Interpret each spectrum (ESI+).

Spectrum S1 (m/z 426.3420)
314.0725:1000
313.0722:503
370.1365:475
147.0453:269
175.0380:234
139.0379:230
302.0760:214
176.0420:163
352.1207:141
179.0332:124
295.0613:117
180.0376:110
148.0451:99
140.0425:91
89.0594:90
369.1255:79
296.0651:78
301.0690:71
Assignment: Ion formula probably C21H48NO7+. This scan alone may not settle the call. Much of the strong signal is not assigned to this ion. Retention 6.8 min.

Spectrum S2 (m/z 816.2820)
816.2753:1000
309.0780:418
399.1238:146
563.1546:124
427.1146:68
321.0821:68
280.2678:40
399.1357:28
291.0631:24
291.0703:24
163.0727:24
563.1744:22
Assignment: Ion formula probably C50H42NO10+. Estimated probability 0.65. Retention 6.8 min.
Assigned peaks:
  m/z 816.2753 precursor
  m/z 399.1238 C25H19O5+
  m/z 321.0821 C12H17O10+
  m/z 309.0780 C18H13O5+
  m/z 291.0703 C11H15O9+

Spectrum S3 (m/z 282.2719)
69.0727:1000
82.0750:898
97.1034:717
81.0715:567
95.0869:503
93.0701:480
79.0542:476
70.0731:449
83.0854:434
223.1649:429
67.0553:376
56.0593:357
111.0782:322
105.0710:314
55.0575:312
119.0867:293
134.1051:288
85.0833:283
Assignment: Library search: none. Formula: undetermined. By mass alone: 79.0542 C6H7+, 67.0553 C5H7+. Retention 6.8 min.

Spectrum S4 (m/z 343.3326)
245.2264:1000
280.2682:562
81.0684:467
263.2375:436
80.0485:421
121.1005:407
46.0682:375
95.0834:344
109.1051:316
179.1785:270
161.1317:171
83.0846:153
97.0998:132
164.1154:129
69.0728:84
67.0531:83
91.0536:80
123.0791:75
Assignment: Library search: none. Formula: undetermined. Retention 6.8 min.

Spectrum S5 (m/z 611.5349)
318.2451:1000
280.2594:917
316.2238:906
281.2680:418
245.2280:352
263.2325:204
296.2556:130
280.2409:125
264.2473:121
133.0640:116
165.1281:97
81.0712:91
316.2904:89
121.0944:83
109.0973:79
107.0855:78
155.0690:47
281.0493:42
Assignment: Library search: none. Formula: undetermined. By mass alone: 165.1281 C11H17O+, 107.0855 C8H11+. Retention 6.8 min.

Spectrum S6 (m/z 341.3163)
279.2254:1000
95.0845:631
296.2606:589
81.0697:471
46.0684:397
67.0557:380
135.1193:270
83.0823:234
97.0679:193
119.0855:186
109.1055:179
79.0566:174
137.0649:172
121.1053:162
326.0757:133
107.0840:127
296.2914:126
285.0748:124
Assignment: Ion formula probably C20H41N2O2+. This scan alone may not settle the call. Retention 6.8 min.

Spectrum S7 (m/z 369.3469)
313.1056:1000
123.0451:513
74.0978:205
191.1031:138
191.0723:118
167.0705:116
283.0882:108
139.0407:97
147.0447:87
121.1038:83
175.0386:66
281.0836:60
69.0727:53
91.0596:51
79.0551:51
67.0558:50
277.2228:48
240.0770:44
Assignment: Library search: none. Formula: undetermined. By mass alone: 123.0451 C7H7O2+, 79.0551 C6H7+. Retention 6.8 min.

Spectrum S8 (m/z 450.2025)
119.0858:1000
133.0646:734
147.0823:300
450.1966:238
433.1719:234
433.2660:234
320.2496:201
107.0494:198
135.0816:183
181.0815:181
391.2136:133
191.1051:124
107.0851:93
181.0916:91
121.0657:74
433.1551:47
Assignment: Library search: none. Formula: undetermined. By mass alone: 135.0816 C9H11O+, 121.0657 C8H9O+, 119.0858 C9H11+, 107.0851 C8H11+. Retention 6.8 min.

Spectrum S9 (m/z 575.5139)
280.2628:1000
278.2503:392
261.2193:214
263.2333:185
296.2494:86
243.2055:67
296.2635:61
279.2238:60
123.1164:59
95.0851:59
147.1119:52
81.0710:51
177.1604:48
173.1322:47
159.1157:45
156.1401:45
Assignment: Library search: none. Formula: undetermined. By mass alone: 123.1164 C9H15+, 95.0851 C7H11+, 81.0710 C6H9+. Retention 6.8 min.

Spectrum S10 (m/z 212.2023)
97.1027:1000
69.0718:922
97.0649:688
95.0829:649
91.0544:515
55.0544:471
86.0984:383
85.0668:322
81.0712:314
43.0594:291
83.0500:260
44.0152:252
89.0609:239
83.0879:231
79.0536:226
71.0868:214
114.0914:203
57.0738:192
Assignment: Ion formula probably C13H26NO+. This scan alone may not settle the call. Much of the strong signal is not assigned to this ion. Retention 6.9 min.

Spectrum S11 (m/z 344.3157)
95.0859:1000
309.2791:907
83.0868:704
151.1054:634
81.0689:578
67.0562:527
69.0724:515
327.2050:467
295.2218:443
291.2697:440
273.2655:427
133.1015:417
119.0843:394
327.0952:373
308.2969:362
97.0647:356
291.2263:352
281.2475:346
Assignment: The ion is C20H42NO3+. Retention 6.9 min.

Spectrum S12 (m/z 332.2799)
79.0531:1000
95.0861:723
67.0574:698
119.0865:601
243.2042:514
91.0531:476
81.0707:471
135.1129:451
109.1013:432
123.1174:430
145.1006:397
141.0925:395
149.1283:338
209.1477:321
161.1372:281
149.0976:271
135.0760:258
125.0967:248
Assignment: The ion is C18H38NO4+. This scan alone may not settle the call. Retention 6.9 min.

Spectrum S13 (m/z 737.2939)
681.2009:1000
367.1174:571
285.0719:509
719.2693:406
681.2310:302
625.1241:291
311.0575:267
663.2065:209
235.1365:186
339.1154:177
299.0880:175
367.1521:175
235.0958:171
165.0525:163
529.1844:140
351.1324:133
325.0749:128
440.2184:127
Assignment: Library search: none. Formula: undetermined. Neutral losses: C4H8 to 681.2310. Retention 7.0 min.

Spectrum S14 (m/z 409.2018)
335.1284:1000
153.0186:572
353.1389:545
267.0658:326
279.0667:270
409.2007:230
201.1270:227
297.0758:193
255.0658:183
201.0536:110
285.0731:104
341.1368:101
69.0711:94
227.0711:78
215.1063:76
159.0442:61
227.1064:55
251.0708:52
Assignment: Tentatively Abyssinone V, CC(C)=CCc1cc(C2CC(=O)c3c(O)cc(O)cc3O2)cc(CC=C(C)C)c1O or a related isomer (C25H28O5, [M+H]+). Likely class: Flavonoids. Estimated probability 0.50. Retention 7.0 min.
Assigned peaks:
  m/z 409.2007 precursor
  m/z 353.1389 C21H21O5+
  m/z 341.1368 C20H21O5+
  m/z 335.1284 C21H19O4+
  m/z 297.0758 C17H13O5+
  m/z 279.0667 C17H11O4+
  m/z 267.0658 C16H11O4+
  m/z 255.0658 C15H11O4+
  m/z 251.0708 C16H11O3+
  m/z 227.1064 C15H15O2+
  m/z 227.0711 C14H11O3+
  m/z 215.1063 C14H15O2+
  m/z 201.1270 C14H17O+
  m/z 201.0536 C12H9O3+
  m/z 159.0442 C10H7O2+
  m/z 153.0186 C7H5O4+
Possible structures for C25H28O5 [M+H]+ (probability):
  Abyssinone V, CC(C)=CCc1cc(C2CC(=O)c3c(O)cc(O)cc3O2)cc(CC=C(C)C)c1O, p=36%
  CC(C)=CCc1cc(C2CC(=O)c3c(O)cc(O)cc3O2)cc2c1OC(C)(C)CC2, p=5%
  not listed, p=59%

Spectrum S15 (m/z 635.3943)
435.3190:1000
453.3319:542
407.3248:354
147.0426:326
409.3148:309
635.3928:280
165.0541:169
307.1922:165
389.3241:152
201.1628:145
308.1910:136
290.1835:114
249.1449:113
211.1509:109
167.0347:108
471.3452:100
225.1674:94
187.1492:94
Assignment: Ion formula probably C39H55O7+. This scan alone may not settle the call. Retention 7.0 min.

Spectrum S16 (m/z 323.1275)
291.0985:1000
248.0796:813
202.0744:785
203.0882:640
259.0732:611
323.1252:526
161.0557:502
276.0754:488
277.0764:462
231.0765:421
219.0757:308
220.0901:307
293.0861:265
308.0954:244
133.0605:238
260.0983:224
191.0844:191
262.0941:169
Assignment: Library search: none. Formula: undetermined. Neutral losses: C5H8O4 to 191.0844. Retention 7.0 min.

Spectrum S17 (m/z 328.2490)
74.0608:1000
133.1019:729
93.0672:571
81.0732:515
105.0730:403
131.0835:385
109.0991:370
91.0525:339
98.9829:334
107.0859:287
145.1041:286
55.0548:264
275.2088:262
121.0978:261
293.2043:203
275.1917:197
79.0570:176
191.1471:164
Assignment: The ion is C18H34NO4+. This scan alone may not settle the call. Much of the strong signal is not assigned to this ion. Retention 7.0 min.

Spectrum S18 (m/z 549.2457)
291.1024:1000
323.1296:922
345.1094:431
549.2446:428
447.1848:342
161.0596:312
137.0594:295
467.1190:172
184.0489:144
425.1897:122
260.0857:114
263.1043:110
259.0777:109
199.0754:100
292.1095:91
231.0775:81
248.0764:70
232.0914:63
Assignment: Likely COc1cc(C2Oc3c(OC)cc(C=CCOC(=O)CC(C)C)cc3C2COC(=O)CC(C)C)ccc1O (C30H38O8, [M+Na]+). Likely class: 2-arylbenzofuran flavonoids. Estimated probability 0.73. Retention 7.0 min.
Assigned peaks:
  m/z 549.2446 precursor
  m/z 345.1094 C20H18NaO4+
  m/z 323.1296 C20H19O4+
  m/z 291.1024 C19H15O3+
  m/z 263.1043 C16H16NaO2+
  m/z 259.0777 C9H16NaO7+
  m/z 231.0775 C15H12NaO+
  m/z 199.0754 C13H11O2+
  m/z 184.0489 C10H9NaO2+•
  m/z 161.0596 C10H9O2+
  m/z 137.0594 C8H9O2+
Possible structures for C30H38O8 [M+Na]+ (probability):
  COc1cc(C2Oc3c(OC)cc(C=CCOC(=O)CC(C)C)cc3C2COC(=O)CC(C)C)ccc1O, p=73%
  not listed, p=27%

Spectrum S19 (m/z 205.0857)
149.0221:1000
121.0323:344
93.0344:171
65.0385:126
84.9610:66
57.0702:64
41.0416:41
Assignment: The ion is C12H13O3+. Retention 7.0 min.

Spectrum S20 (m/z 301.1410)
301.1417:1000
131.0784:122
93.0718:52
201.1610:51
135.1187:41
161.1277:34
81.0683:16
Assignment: Ion formula probably C16H22NaO4+. Retention 7.0 min.

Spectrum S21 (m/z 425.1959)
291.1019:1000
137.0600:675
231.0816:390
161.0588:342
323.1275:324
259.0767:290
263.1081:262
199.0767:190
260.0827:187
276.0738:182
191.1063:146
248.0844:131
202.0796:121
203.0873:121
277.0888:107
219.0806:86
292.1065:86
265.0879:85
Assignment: Likely formula C25H28O6 ([M+H]+, ion C25H29O6+). Likely class: 2-arylbenzofuran flavonoids. Estimated probability 0.74. Retention 7.0 min.
Assigned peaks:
  m/z 323.1275 C20H19O4+
  m/z 291.1019 C19H15O3+
  m/z 265.0879 C17H13O3+
  m/z 263.1081 C18H15O2+
  m/z 260.0827 C18H12O2+•
  m/z 248.0844 C17H12O2+•
  m/z 231.0816 C17H11O+
  m/z 219.0806 C16H11O+
  m/z 199.0767 C13H11O2+
  m/z 191.1063 C12H15O2+
  m/z 137.0600 C8H9O2+
Possible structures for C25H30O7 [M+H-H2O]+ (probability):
  COc1cc(C2Oc3c(OC)cc(C=CCO)cc3C2COC(=O)CC(C)C)ccc1O (in silico), p=11%
  not listed, p=89%

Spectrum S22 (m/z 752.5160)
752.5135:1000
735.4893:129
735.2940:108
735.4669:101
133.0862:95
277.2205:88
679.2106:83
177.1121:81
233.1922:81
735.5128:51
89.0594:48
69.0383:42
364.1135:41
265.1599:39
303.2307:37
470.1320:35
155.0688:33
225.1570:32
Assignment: Ion formula probably C38H74NO13+. Retention 7.1 min.

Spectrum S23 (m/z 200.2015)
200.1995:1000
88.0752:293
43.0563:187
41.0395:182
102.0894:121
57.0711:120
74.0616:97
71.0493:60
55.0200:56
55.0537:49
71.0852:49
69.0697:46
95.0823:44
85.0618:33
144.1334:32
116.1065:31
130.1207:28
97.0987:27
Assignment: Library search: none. Formula: undetermined. By mass alone: 88.0752 C4H10NO+, 71.0852 C5H11+, 69.0697 C5H9+, 55.0537 C4H7+, 41.0395 C3H5+. Retention 7.1 min.

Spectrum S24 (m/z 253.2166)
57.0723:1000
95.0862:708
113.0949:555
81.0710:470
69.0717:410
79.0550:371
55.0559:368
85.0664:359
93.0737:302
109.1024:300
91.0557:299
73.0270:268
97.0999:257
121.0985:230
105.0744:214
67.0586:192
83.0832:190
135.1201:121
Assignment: The ion is C16H29O2+. This scan alone may not settle the call. Much of the strong signal is not assigned to this ion. Retention 7.1 min.

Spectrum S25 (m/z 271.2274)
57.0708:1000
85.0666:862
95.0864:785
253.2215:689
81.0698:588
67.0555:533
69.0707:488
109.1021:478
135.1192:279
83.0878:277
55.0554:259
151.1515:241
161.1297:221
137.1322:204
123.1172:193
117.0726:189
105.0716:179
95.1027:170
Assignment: The ion is C16H31O3+. This scan alone may not settle the call. Estimated probability 0.97. Retention 7.1 min.
Assigned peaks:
  m/z 137.1322 C10H17+
  m/z 123.1172 C9H15+
  m/z 109.1021 C8H13+
  m/z 95.0864 C7H11+
  m/z 81.0698 C6H9+
  m/z 69.0707 C5H9+
  m/z 57.0708 C4H9+
Possible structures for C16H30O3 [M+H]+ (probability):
  9-Oxohexadecanoic acid, CCCCCCCC(=O)CCCCCCCC(=O)O, p=22%
  10-keto palmitic acid, CCCCCCC(=O)CCCCCCCCC(=O)O, p=5%
  not listed, p=73%

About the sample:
Source given for the study: unidentified soil organisms
Mass spectrometer: TripleTOF 5600
Material: soil
Method: positive mode, TripleTOF 5600
Study: Nitrogen deposition soil samples
Keywords: untargeted soil metabolomics
Repository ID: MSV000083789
